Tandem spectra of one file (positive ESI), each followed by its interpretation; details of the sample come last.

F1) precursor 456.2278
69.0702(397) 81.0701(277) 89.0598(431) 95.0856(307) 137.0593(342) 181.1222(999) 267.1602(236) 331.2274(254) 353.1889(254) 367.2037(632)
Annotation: Small ions: 95.0856 C7H11+, 89.0598 C4H9O2+, 81.0701 C6H9+, 69.0702 C5H9+. Often a marker: 89.0598 (polyethylene glycol unit); isomers are possible. No formula scored well. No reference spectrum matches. It comes off at 4.6 min.

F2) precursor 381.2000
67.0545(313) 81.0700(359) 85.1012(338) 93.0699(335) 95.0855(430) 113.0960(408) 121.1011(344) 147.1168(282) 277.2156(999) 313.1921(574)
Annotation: Small ions: 147.1168 C11H15+, 121.1011 C9H13+, 95.0855 C7H11+, 93.0699 C7H9+, 85.1012 C6H13+, 81.0700 C6H9+, 67.0545 C5H7+. Tentative formulas, best first: C19H29N2O6+ (100% of fragment height). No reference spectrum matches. It comes off at 4.6 min.

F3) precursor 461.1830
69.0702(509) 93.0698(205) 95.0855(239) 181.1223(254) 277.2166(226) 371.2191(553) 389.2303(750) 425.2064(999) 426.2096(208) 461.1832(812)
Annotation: Losses from the precursor: HCl to 425.2064. Small ions: 95.0855 C7H11+, 93.0698 C7H9+, 69.0702 C5H9+. No formula scored well. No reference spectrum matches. It comes off at 4.6 min.

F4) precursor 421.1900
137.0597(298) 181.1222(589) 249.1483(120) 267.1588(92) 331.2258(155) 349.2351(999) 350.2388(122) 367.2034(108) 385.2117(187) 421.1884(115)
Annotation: No formula scored well. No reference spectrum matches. It comes off at 4.6 min.

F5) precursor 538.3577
57.0339(636)(C3H5O+) 69.0338(685)(C4H5O+) 99.0440(992)(C5H7O2+) 117.0546(843)(C5H9O3+) 135.0651(999)(C5H11O4+) 153.0756(507)(C5H13O5+) 245.2260(221)(C18H29+) 355.2479(398) 369.2638(646) 485.3102(259)(C26H45O8+)
Annotation: Ion formula probably C26H52NO10+. This ion alone may not settle the call. Estimated probability 0.64. It comes off at 4.6 min.

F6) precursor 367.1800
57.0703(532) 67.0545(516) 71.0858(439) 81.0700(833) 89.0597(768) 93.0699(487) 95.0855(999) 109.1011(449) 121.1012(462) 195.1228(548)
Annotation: Small ions: 121.1012 C9H13+, 109.1011 C8H13+, 95.0855 C7H11+, 93.0699 C7H9+, 89.0597 C4H9O2+, 81.0700 C6H9+, 71.0858 C5H11+, 67.0545 C5H7+, 57.0703 C4H9+. Often a marker: 89.0597 (polyethylene glycol unit); isomers are possible. No formula scored well. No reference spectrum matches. It comes off at 4.7 min.

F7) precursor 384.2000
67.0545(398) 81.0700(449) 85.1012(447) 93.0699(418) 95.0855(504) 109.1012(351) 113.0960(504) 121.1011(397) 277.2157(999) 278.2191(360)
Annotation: Small ions: 121.1011 C9H13+, 109.1012 C8H13+, 95.0855 C7H11+, 93.0699 C7H9+, 85.1012 C6H13+, 81.0700 C6H9+, 67.0545 C5H7+. Tentative formulas, best first: C19H30NO7+ (86% of fragment height). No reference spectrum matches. It comes off at 4.6 min.

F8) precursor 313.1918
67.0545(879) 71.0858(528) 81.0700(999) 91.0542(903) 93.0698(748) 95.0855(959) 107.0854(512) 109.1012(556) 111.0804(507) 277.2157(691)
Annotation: Losses from the precursor: HCl to 277.2157. Small ions: 109.1012 C8H13+, 107.0854 C8H11+, 95.0855 C7H11+, 93.0698 C7H9+, 91.0542 C7H7+, 81.0700 C6H9+, 71.0858 C5H11+, 67.0545 C5H7+. Often a marker: 91.0542 (benzyl or tropylium); isomers are possible. Tentative formulas, best first: C17H30O3P+ (94% of fragment height); C19H25N2O2+ (94% of fragment height). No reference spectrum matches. It comes off at 4.6 min.

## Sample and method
Source given for the study: environmental samples
Instrument: Q Exactive
Preparation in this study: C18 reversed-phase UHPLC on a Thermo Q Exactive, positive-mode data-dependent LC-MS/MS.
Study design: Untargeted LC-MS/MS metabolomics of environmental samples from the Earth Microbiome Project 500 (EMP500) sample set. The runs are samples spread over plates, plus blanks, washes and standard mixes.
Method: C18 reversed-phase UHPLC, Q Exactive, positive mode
Project: EMP 500 Metabolomics
Keywords: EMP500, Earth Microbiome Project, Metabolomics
